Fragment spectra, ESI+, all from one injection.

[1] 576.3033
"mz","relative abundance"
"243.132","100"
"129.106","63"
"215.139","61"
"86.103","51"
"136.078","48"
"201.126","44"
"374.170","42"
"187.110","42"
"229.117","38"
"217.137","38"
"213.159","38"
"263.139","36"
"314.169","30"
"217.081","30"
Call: C25H46N5O8S+; most likely C25H45N5O8S as [M+H]+. No structure assigned. Class: Carboxylic acids and derivatives. A better scan would help confirm this. Estimated probability 0.87. It comes off at 214 s.
Fragment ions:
- 187.110 = C11H13N3+•
- 201.126 = C12H15N3+•
- 213.159 = C11H21N2O2+
- 215.139 = C10H19N2O3+
- 217.081 = C8H13N2O5+
- 217.137 = C10H21N2OS+
- 229.117 = C8H15N5O3+•
- 243.132 = C9H17N5O3+•
- 263.139 = C14H19N2O3+
- 314.169 = C18H24N3S+
- 374.170 = C11H28N5O7S+
Candidates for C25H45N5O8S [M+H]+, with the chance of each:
- CSCCC(NC(=O)C(CC(C)C)NC(=O)C(CC(=O)O)NC(=O)C(NC(=O)C(N)C(C)C)C(C)C)C(=O)O (in silico), p=0.07
- CCC(C)C(NC(=O)C(CC(=O)O)NC(=O)C(NC(=O)C(N)C(C)C)C(C)C)C(=O)NC(CCSC)C(=O)O (in silico), p=0.04
- other, p=0.89

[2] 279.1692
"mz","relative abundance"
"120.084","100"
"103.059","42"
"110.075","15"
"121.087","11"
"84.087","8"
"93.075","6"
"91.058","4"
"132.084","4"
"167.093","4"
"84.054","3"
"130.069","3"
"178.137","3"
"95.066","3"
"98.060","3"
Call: Composition C15H23N2O3+; not identified further. A better scan would help confirm this. Much of the strong signal is not assigned to this ion. It comes off at 190 s.

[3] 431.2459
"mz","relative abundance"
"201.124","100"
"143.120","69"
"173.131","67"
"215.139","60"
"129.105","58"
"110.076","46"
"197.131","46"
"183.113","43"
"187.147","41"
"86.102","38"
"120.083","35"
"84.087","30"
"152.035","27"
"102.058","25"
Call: Ion formula probably C19H35N4O7+. A better scan would help confirm this. It comes off at 194 s.

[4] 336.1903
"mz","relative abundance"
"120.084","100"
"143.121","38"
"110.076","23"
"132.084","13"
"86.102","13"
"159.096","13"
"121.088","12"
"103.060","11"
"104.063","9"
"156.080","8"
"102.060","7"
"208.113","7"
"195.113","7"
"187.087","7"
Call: Ion formula probably C17H26N3O4+. Much of the strong signal is not assigned to this ion. It comes off at 220 s.

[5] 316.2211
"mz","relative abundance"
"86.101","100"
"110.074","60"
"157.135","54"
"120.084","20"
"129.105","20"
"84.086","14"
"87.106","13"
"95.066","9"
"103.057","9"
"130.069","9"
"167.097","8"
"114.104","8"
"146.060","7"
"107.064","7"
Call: Ion formula probably C15H30N3O4+. A better scan would help confirm this. Much of the strong signal is not assigned to this ion. It comes off at 197 s.

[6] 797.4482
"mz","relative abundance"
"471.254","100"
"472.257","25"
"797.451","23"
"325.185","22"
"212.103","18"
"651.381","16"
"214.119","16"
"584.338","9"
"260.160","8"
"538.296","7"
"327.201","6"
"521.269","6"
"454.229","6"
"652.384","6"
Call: C35H61N10O11+; most likely C35H60N10O11 as [M+H]+. No structure assigned. Estimated probability 0.71. It comes off at 217 s.
Fragment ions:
- 212.103 = C9H14N3O3+
- 214.119 = C9H16N3O3+
- 260.160 = C11H22N3O4+
- 797.451 = C35H61N10O11+ (precursor)

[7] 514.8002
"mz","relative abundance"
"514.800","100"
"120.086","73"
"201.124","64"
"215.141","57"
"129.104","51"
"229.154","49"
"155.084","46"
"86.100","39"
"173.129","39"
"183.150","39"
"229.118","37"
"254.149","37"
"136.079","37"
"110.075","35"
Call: No confident formula. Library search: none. It comes off at 211 s.

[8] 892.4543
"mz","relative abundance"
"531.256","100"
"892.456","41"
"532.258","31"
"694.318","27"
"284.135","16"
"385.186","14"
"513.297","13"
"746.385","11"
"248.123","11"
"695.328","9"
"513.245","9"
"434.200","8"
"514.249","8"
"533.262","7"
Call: [M+H]+ of C44H61N9O11; probably CC(C)C(N)C(=O)NC(C(=O)NC(Cc1ccc(O)cc1)C(=O)N1CCCC1C(=O)NC(Cc1c[nH]c2ccccc12)C(=O)NC(C(=O)NC(CCC(N)=O)C(=O)O)C(C)O)C(C)C or a near isomer. Class: Polypeptides. Estimated probability 0.74. It comes off at 229 s.
Fragment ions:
- 248.123 = C9H18N3O5+
- 695.328 = C36H47N4O10+ loss of C8H15N5O
- 892.456 = C44H62N9O11+ (precursor)
Candidates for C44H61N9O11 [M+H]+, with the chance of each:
- CC(C)C(N)C(=O)NC(C(=O)NC(Cc1ccc(O)cc1)C(=O)N1CCCC1C(=O)NC(Cc1c[nH]c2ccccc12)C(=O)NC(C(=O)NC(CCC(N)=O)C(=O)O)C(C)O)C(C)C, p=0.74
- other, p=0.26

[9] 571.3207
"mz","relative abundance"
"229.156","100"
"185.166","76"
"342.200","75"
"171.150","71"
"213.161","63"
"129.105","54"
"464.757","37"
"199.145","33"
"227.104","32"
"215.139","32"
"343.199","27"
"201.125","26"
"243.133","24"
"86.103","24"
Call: Ion formula probably C29H43N6O6+. This ion alone may not settle the call. Estimated probability 0.56. It comes off at 217 s.
Fragment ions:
- 199.145 = C10H19N2O2+
- 215.139 = C10H19N2O3+
- 227.104 = C11H11N6+
- 229.156 = C11H21N2O3+
- 243.133 = C9H17N5O3+•
- 342.200 = C14H26N6O4+•

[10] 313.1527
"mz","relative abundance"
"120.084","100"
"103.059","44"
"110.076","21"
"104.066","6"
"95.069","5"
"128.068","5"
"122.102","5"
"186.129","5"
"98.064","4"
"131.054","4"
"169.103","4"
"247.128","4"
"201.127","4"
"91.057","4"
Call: C18H21N2O3+; most likely C18H20N2O3 as [M+H]+. No structure assigned. Much of the strong signal is not assigned to this ion. It comes off at 216 s.

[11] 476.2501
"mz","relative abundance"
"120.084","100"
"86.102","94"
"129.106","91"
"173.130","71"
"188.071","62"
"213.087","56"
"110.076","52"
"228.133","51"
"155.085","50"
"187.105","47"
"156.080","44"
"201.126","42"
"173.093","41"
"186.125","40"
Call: Fragments with one fitting formula: 156.080 C11H10N+. No confident formula. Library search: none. It comes off at 197 s.

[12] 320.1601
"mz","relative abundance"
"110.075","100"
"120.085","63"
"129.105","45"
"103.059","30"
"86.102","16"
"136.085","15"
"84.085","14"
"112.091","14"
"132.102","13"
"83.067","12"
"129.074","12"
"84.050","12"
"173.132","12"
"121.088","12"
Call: Fragments with one fitting formula: 173.132 C13H17+. No confident formula. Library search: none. It comes off at 184 s.

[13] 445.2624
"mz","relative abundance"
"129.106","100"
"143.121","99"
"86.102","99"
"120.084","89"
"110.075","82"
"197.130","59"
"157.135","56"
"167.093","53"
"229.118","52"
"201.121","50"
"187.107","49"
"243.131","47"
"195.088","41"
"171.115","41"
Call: Ion formula probably C20H37N4O7+. A better scan would help confirm this. It comes off at 199 s.

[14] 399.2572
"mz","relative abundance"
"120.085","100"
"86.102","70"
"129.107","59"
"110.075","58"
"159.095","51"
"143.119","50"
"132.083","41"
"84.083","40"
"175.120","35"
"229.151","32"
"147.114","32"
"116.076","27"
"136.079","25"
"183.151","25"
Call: Ion formula probably C19H35N4O5+. A better scan would help confirm this. Much of the strong signal is not assigned to this ion. It comes off at 213 s.

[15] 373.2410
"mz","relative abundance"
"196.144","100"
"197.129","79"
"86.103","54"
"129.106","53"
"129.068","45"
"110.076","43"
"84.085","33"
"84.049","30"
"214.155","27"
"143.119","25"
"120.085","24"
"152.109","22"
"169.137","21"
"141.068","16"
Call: Ion formula probably C17H33N4O5+. A better scan would help confirm this. Much of the strong signal is not assigned to this ion. It comes off at 193 s.

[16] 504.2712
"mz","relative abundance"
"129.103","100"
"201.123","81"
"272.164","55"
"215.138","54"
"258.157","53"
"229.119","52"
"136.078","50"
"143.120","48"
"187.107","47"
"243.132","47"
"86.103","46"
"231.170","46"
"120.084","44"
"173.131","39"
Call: No confident formula. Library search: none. It comes off at 207 s.

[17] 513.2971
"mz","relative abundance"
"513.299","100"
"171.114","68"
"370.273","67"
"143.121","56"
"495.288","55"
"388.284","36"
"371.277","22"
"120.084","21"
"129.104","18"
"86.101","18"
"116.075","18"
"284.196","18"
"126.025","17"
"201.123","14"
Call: Ion formula probably C26H45N2O6S+. It comes off at 229 s.

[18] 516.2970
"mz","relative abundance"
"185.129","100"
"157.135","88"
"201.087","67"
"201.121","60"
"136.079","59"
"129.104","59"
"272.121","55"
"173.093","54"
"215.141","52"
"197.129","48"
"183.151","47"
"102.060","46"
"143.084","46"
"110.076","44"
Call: No confident formula. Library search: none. It comes off at 206 s.

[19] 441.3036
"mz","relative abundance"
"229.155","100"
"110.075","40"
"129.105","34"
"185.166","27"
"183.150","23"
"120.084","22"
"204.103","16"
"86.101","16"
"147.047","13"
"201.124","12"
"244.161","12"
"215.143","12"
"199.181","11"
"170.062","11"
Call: C22H41N4O5+; most likely C22H40N4O5 as [M+H]+. No structure assigned. It comes off at 218 s.

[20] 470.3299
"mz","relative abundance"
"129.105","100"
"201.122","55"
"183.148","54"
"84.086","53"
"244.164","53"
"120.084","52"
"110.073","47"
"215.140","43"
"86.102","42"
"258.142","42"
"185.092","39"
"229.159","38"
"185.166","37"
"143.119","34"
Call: Fragments with one fitting formula: 143.119 C7H15N2O+. No confident formula. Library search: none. It comes off at 192 s.

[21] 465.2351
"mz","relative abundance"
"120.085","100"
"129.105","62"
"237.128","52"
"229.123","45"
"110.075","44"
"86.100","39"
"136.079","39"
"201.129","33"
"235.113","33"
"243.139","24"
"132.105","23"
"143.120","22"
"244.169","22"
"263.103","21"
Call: No confident formula. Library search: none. It comes off at 204 s.

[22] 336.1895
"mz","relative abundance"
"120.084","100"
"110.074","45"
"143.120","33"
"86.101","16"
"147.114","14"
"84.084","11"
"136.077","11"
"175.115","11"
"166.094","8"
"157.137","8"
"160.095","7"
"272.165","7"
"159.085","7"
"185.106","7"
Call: C17H26N3O4+; most likely C17H25N3O4 as [M+H]+. No structure assigned. Much of the strong signal is not assigned to this ion. It comes off at 221 s.

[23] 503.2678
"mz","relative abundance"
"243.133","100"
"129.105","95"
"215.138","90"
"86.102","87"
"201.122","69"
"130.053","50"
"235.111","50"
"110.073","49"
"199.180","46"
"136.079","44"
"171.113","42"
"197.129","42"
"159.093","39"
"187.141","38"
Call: Ion formula probably C22H39N4O9+. This spectrum alone may not be enough to confirm it. Estimated probability 0.51. It comes off at 196 s.
Fragment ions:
- 130.053 = C8H6N2+•
- 159.093 = C10H11N2+
- 171.113 = C8H15N2O2+
- 197.129 = C10H17N2O2+
- 199.180 = C11H23N2O+
- 201.122 = C9H17N2O3+
- 243.133 = C11H19N2O4+
Candidates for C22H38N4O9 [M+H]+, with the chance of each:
- CC(=CC(=O)N(O)CCCC(N)C(=O)OCCC(C)=CC(=O)N(O)CCCC(N)C(=O)O)CCO, p=0.23
- other, p=0.77

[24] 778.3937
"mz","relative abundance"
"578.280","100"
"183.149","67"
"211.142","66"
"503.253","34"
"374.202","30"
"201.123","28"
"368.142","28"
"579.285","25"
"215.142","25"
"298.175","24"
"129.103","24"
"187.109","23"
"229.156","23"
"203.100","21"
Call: Ion formula probably C36H56N7O12+. Estimated probability 0.81. It comes off at 203 s.
Fragment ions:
- 129.103 = C6H13N2O+
- 183.149 = C10H19N2O+
- 187.109 = C8H15N2O3+
- 201.123 = C9H17N2O3+
- 211.142 = C9H17N5O+•
- 215.142 = C13H17N3+•
- 229.156 = C11H21N2O3+
Candidates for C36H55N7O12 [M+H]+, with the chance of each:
- CCC(C)C(NC(=O)C1CCCN1C(=O)C(NC(=O)C(N)C(C)O)C(C)C)C(=O)NC(Cc1ccc(O)cc1)C(=O)NC(CCC(=O)O)C(=O)NCC(=O)O, p=0.21
- other, p=0.79

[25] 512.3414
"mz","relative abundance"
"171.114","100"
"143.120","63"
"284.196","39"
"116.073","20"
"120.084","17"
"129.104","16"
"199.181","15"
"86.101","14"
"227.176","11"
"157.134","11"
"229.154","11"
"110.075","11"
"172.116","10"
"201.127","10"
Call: C25H46N5O6+; most likely C25H45N5O6 as [M+H]+. No structure assigned. Estimated probability 0.87. It comes off at 227 s.
Fragment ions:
- 157.134 = C8H17N2O+
- 171.114 = C8H15N2O2+
- 199.181 = C11H23N2O+
- 227.176 = C12H23N2O2+
- 284.196 = C14H26N3O3+

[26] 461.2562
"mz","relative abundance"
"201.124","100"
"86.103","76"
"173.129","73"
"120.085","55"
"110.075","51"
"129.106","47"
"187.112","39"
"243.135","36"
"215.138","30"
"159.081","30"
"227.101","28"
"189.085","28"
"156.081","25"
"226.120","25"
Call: Ion formula probably C20H37N4O8+. A better scan would help confirm this. Estimated probability 0.65. It comes off at 188 s.
Fragment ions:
- 156.081 = C11H10N+
- 159.081 = C11H11O+
- 173.129 = C8H17N2O2+
- 187.112 = C13H15O+
- 201.124 = C9H17N2O3+
- 243.135 = C11H19N2O4+

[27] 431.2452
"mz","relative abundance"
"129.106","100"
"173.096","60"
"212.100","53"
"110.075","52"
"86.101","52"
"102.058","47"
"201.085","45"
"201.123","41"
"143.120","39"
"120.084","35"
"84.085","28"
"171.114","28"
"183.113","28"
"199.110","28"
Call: No confident formula. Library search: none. It comes off at 186 s.

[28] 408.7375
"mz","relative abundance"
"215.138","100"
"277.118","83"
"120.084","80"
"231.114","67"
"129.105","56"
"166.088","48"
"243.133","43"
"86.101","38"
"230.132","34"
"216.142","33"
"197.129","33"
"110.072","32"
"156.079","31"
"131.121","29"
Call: No confident formula. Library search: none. It comes off at 213 s.

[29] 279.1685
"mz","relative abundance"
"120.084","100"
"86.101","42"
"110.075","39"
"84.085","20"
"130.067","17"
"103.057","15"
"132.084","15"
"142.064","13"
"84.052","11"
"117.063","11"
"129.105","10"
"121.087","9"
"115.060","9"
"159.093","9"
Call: Composition C15H23N2O3+; not identified further. Much of the strong signal is not assigned to this ion. It comes off at 195 s.

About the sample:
Source: Mus musculus
MS platform: maXis 4G
Study design: Mice were gavaged with vehicle or bile acids (glycocholic, taurocholic, a mix of novel phenylalanocholic, leucocholic and tyrosocholic acids, and PLT). Feces, blood and gut and liver tissues were sampled to follow bile acid metabolism and distribution.
Sample metadata: treatment: taurocholic acid gavage; extract: methanol-water (7:3); material: duodenum
Data set: Bile acids gavage experiment
